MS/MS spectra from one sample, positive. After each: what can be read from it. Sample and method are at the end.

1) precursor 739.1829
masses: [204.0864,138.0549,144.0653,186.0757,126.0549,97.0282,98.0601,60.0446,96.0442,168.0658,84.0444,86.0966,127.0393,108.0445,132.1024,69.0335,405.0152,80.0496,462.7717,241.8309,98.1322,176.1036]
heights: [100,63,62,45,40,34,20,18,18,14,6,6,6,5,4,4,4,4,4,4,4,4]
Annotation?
Ranked ion formulas (unconfirmed): C31H35N2O19+ 0.62. Assuming C31H35N2O19+: peaks explained: 204.0864 C8H14NO5+, 186.0757 C8H12NO4+, 168.0658 C8H10NO3+, 144.0653 C6H10NO3+, 138.0549 C7H8NO2+, 132.1024 C6H14NO2+, 127.0393 C6H7O3+, 126.0549 C6H8NO2+, 108.0445 C6H6NO+, 98.0601 C5H8NO+, 97.0282 C5H5O2+, 96.0442 C5H6NO+, 86.0966 C5H12N+, 84.0444 C4H6NO+, 69.0335 C4H5O+, 60.0446 C2H6NO+. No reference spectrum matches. RT 1.2 min.

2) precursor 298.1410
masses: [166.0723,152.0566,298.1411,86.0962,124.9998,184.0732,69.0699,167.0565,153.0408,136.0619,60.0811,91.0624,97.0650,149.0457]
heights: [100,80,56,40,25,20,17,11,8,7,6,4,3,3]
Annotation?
Fragments with one fitting formula: 166.0723 C6H8N5O+, 86.0962 C5H12N+, 69.0699 C5H9+, 60.0811 C3H10N+. No formula scored well. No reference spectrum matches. RT 1.2 min.

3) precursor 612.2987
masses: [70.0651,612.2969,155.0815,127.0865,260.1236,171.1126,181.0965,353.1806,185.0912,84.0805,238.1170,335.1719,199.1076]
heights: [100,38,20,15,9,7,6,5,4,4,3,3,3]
label: ["C4H8N+","precursor","C7H11N2O2+","C6H11N2O+","C10H18N3O5+","C8H15N2O2+","C9H13N2O2+",null,"C8H13N2O3+",null,null,null,null]
What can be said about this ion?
C26H42N7O10+; most likely C26H41N7O10 as [M+H]+. No structure assigned. RT 3.0 min.

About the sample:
Organism: Mus musculus
Mass spectrometer: Q Exactive
Preparation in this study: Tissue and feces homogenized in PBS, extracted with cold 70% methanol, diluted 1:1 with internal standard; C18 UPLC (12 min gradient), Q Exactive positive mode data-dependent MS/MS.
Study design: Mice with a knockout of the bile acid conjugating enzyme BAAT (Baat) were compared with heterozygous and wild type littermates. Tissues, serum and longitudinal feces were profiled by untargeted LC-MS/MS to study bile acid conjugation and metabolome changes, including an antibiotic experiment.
Run details: extract: 70% methanol; material: liver; genotype: Baat knockout
Title: BAAT knockout mouse metabolome
Tags: Mouse, bile acid, BAAT
